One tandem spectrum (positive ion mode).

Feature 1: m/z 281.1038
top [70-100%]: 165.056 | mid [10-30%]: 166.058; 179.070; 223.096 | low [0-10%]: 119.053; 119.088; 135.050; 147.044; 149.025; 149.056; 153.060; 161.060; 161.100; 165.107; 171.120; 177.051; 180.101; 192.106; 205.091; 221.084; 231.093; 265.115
Tentative composition C14H17O6+. This scan alone may not settle the call. Retention 302 s.

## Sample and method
The study covers: Homo sapiens, Rattus norvegicus
Acquired on: maXis
Preparation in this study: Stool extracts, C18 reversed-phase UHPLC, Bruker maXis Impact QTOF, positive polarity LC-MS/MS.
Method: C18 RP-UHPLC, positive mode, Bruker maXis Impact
Material: stool
Title: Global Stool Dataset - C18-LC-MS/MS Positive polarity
